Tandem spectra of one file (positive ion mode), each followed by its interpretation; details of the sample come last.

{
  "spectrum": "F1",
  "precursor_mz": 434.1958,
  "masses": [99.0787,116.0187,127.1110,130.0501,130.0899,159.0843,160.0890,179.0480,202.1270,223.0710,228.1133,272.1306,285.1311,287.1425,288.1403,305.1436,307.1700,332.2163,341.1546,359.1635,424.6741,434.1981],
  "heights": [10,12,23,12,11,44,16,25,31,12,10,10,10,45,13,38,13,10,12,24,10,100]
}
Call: Precursor loses C2H5NO2 to 359.1635. Fragments with one fitting formula: 130.0501 C5H8NO3+. Tentative formulas, best first: C18H32N3O7S+ (score 0.11, explains 77%). Eluted at 2.3 min.

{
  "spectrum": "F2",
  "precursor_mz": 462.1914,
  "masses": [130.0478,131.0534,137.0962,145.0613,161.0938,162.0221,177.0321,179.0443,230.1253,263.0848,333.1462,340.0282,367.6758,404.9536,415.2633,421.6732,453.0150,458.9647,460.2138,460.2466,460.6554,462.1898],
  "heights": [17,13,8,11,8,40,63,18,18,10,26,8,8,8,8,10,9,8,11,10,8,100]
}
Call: Fragments with one fitting formula: 145.0613 C5H9N2O3+, 137.0962 C9H13O+. Eluted at 2.3 min.

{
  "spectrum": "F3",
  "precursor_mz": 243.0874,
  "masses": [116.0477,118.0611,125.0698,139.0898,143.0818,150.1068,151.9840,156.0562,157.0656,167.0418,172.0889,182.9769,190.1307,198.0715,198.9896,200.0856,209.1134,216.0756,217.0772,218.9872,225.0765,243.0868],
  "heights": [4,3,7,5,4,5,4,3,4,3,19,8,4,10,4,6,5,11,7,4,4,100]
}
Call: Composition C12H11N4O2+; not identified further. Eluted at 2.3 min.

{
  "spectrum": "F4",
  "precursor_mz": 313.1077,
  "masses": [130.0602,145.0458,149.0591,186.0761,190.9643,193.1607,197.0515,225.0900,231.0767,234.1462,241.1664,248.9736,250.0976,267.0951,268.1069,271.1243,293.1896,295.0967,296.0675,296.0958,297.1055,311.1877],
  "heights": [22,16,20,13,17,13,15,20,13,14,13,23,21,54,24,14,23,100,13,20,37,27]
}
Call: Precursor loses H2O to 295.0967. Eluted at 2.4 min.

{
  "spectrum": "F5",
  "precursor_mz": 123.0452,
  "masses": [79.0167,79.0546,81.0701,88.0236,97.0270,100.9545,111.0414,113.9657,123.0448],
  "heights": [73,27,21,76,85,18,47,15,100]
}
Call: Precursor loses CO2 to 79.0546. Fragments with one fitting formula: 79.0546 C6H7+. Eluted at 2.4 min.

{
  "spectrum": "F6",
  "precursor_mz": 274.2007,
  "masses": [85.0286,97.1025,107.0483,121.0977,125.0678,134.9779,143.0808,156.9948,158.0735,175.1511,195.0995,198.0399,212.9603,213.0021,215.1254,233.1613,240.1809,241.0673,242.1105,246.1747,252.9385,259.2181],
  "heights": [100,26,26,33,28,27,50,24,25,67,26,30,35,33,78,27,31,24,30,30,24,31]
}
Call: Fragments with one fitting formula: 85.0286 C4H5O2+. Eluted at 2.4 min.

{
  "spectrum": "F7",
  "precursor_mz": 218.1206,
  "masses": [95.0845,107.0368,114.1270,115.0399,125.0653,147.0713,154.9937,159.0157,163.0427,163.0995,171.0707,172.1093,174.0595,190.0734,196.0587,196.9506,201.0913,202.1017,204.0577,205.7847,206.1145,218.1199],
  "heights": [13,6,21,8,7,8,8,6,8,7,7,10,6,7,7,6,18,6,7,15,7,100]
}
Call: Ion formula probably C10H20NO2S+. The call may need more than this one scan. Eluted at 2.4 min.

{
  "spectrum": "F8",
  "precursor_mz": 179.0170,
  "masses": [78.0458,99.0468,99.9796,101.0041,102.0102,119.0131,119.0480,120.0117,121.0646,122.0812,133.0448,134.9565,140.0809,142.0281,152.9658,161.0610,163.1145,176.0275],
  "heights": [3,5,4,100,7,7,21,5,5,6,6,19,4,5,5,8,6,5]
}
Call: Ion formula probably C4H12NaO2S2+. This scan alone may not settle the call. (p = 0.83). Eluted at 2.5 min.
Assigned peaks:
- 101.0041 C2H6NaOS+ (C2H6OS lost)

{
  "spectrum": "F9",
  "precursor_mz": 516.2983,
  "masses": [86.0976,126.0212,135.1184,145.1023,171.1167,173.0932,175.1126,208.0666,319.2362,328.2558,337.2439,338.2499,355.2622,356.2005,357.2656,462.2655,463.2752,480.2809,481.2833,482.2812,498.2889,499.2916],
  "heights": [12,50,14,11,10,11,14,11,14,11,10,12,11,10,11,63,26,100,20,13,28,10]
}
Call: Composition C26H46NO7S+; not identified further. Class: Steroids and steroid derivatives. (p = 1.00). Eluted at 2.5 min.
Assigned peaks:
- 498.2889 C26H44NO6S+ (H2O lost)
- 463.2752 C26H41NO4S+•
- 357.2656 C20H37O5+
- 355.2622 C24H35O2+
- 337.2439 C20H35NOS+•
- 175.1126 C12H15O+
- 171.1167 C13H15+
- 145.1023 C11H13+
- 126.0212 C2H8NO3S+

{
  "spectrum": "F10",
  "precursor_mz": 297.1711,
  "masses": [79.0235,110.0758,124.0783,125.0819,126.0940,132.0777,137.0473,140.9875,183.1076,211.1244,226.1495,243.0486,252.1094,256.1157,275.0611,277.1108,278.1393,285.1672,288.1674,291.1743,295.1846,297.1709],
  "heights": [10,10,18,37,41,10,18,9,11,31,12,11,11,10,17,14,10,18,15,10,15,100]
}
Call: Fragments with one fitting formula: 125.0819 C5H9N4+. Eluted at 2.5 min.

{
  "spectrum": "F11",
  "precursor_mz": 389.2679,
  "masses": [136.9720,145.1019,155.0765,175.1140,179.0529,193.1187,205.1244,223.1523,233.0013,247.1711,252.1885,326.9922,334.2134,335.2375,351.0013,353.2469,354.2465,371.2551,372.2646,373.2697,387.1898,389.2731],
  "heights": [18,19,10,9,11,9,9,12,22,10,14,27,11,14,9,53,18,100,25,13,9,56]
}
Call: Precursor loses 2 H2O to 353.2469, 3 H2O to 335.2375. Fragments with one fitting formula: 145.1019 C11H13+. Eluted at 2.6 min.

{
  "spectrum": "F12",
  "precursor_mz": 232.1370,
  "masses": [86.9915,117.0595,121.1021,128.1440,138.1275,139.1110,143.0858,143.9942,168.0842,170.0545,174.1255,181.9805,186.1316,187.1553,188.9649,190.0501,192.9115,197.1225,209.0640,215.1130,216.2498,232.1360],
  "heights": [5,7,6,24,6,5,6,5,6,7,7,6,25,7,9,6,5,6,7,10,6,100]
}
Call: Precursor loses CH2O2 to 186.1316. Fragments with one fitting formula: 138.1275 C9H16N+, 128.1440 C8H18N+. Eluted at 2.6 min.

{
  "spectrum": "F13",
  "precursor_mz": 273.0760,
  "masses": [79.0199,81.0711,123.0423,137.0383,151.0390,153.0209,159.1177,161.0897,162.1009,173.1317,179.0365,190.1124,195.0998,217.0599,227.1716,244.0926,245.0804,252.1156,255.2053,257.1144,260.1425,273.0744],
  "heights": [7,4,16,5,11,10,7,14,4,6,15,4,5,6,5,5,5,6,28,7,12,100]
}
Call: Precursor loses CO to 245.0804. Eluted at 2.7 min.

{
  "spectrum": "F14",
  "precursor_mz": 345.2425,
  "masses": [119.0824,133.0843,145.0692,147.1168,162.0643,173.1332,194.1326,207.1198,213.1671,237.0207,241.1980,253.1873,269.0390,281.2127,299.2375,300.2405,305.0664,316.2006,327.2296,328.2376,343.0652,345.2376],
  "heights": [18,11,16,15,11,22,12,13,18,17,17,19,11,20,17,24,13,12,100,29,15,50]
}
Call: Precursor loses CH2O2 to 299.2375. Fragments with one fitting formula: 173.1332 C13H17+, 147.1168 C11H15+. Eluted at 2.7 min.

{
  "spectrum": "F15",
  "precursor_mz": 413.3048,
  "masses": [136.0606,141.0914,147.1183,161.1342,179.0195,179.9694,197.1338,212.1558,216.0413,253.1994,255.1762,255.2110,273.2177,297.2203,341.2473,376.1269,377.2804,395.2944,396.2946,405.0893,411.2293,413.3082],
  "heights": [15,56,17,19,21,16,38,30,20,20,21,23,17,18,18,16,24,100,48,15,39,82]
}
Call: Precursor loses H2O to 395.2944. Fragments with one fitting formula: 141.0914 C8H13O2+. Eluted at 2.7 min.

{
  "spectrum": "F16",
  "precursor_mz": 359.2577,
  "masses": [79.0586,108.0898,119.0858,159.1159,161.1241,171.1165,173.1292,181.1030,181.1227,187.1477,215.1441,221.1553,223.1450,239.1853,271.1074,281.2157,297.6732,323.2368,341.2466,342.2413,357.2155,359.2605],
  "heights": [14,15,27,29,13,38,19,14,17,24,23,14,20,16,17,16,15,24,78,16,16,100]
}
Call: Composition C23H35O3+; not identified further. Eluted at 2.7 min.

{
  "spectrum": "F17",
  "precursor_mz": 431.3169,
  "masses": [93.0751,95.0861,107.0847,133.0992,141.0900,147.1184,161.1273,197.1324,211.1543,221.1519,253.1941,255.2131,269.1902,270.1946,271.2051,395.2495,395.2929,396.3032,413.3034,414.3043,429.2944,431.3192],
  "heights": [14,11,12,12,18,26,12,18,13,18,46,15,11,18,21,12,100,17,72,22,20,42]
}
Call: Ion formula probably C27H43O4+. Another ion of the same compound would help confirm this. Eluted at 2.7 min.

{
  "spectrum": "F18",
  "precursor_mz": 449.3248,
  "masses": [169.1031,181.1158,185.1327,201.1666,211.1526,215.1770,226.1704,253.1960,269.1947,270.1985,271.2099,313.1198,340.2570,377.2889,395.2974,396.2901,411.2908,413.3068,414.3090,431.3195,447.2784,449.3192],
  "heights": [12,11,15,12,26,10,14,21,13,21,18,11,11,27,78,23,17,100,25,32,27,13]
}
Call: Composition C27H45O5+; not identified further. This scan alone may not settle the call. Eluted at 2.7 min.

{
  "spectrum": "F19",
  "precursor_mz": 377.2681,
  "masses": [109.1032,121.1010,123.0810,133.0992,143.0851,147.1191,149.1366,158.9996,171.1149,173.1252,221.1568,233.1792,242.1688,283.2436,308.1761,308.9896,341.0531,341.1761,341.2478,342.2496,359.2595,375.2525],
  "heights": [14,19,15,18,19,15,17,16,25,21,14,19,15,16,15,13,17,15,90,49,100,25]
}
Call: Composition C23H37O4+; not identified further. Eluted at 2.7 min.

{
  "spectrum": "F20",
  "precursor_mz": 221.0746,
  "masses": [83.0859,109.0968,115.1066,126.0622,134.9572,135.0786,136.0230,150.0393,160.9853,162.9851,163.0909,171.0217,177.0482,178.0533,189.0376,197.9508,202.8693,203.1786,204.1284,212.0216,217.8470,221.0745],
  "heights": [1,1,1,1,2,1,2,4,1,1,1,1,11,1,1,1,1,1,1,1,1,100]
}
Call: Ion C11H13N2OS+, likely [M+H]+ of C11H12N2OS; structure open. (p = 0.85). Eluted at 2.7 min.
Assigned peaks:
- 221.0745 C11H13N2OS+ precursor
- 177.0482 C9H9N2S+ (C2H4O lost)
Structure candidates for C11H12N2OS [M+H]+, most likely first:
- 2-(4-Morpholinyl)benzothiazole, c1ccc2sc(N3CCOCC3)nc2c1 44%
- 1-(3-amino-4,6-dimethyl-2-thieno[2,3-b]pyridinyl)ethanone, CC(=O)c1sc2nc(C)cc(C)c2c1N 32%
- other 24%

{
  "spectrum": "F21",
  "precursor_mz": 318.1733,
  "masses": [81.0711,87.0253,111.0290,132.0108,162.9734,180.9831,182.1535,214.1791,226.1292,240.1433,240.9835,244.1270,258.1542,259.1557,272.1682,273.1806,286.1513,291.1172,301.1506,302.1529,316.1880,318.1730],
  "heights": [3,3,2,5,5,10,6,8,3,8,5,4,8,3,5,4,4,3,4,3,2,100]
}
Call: Precursor loses CH2O2 to 272.1682. Eluted at 2.7 min.

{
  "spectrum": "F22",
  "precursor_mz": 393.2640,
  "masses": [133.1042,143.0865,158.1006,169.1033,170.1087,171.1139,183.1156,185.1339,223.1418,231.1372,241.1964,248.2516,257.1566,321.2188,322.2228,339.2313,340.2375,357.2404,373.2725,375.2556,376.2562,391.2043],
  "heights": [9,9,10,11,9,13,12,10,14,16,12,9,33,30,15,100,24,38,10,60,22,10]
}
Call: Ion C23H37O5+, likely [M+H]+ of C23H36O5; structure open. Eluted at 2.7 min.

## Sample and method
Sample origin: Mus musculus
MS platform: maXis
Data set: CalTech murine model autism study
Repository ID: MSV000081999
